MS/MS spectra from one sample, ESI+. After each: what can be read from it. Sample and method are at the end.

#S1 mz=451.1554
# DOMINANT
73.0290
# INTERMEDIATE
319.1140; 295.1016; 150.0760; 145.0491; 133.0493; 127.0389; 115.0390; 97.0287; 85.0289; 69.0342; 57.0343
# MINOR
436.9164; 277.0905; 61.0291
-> Ion C17H27N2O12+, likely [M+NH4]+ of C17H23NO12; structure open. Observed at 61 s.
Structure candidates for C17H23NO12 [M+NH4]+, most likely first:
- O=[N+]([O-])c1ccc(OC2OC(COC3OCC(O)C(O)C3O)C(O)C(O)C2O)cc1 0.30
- O=[N+]([O-])c1ccc(OC2OC(COC3OC(CO)C(O)C3O)C(O)C(O)C2O)cc1 0.14
- O=[N+]([O-])c1ccc(OC2OCC(OC3OC(CO)C(O)C(O)C3O)C(O)C2O)cc1 0.06
- O=[N+]([O-])c1ccc(OC2OCC(O)C(OC3OC(CO)C(O)C(O)C3O)C2O)cc1 0.03
- other 0.47
Fragment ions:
- m/z 57.0343 C3H5O+
- m/z 61.0291 C2H5O2+
- m/z 69.0342 C4H5O+
- m/z 73.0290 C3H5O2+
- m/z 85.0289 C4H5O2+
- m/z 97.0287 C5H5O2+
- m/z 115.0390 C5H7O3+
- m/z 127.0389 C6H7O3+
- m/z 133.0493 C5H9O4+
- m/z 145.0491 C6H9O4+
- m/z 150.0760 C5H12NO4+
- m/z 295.1016 C11H19O9+ (loss of C6H8N2O3)
- m/z 319.1140 C12H19N2O8+ (loss of C5H8O4)

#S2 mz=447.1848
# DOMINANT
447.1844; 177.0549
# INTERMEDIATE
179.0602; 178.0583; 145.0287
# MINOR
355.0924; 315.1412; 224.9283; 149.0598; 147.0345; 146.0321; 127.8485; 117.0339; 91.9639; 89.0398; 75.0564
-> Best ion formula, uncertain: C20H31O11+. This ion alone may not settle the call. Observed at 73 s.
Fragment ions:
- m/z 117.0339 C8H5O+
- m/z 145.0287 C9H5O2+
- m/z 177.0549 C10H9O3+
- m/z 447.1844 precursor

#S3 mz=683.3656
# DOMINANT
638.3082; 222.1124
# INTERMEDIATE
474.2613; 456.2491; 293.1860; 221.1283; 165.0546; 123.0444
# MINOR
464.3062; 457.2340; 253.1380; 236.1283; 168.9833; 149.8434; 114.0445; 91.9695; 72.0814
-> Losses from the precursor: C2H7N to 638.3082. By mass alone: 72.0814 C4H10N+. No confident formula. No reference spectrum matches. Observed at 102 s.

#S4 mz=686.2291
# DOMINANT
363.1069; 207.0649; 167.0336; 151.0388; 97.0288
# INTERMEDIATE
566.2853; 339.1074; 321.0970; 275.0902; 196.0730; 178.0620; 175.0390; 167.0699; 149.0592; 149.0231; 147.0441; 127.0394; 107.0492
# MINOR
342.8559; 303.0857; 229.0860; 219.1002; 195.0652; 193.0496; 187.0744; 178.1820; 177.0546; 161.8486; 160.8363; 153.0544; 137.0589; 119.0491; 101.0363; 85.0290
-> Ion C30H40NO17+, likely [M+NH4]+ of C30H36O17; structure open. Observed at 84 s.
Structure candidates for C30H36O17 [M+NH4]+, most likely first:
- Tenuifoliside B, COc1cc(C=CC(=O)OC2C(O)C(CO)OC2(CO)OC2OC(COC(=O)c3ccc(O)cc3)C(O)C(O)C2O)cc(OC)c1O 0.28
- other 0.72
Fragment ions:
- m/z 85.0290 C4H5O2+
- m/z 97.0288 C5H5O2+
- m/z 107.0492 C7H7O+
- m/z 119.0491 C8H7O+
- m/z 127.0394 C6H7O3+
- m/z 147.0441 C9H7O2+
- m/z 149.0231 C8H5O3+
- m/z 149.0592 C9H9O2+
- m/z 151.0388 C8H7O3+
- m/z 153.0544 C8H9O3+
- m/z 167.0336 C8H7O4+
- m/z 167.0699 C9H11O3+
- m/z 175.0390 C10H7O3+
- m/z 177.0546 C10H9O3+
- m/z 178.0620 C10H10O3+•
- m/z 193.0496 C10H9O4+
- m/z 195.0652 C10H11O4+
- m/z 196.0730 C10H12O4+•
- m/z 207.0649 C11H11O4+
- m/z 229.0860 C14H13O3+
- m/z 275.0902 C15H15O5+
- m/z 303.0857 C16H15O6+
- m/z 321.0970 C16H17O7+
- m/z 339.1074 C16H19O8+
- m/z 363.1069 C18H19O8+

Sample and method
Organism or sample type: Solanum tuberosum
Mass spectrometer: Orbitrap
Study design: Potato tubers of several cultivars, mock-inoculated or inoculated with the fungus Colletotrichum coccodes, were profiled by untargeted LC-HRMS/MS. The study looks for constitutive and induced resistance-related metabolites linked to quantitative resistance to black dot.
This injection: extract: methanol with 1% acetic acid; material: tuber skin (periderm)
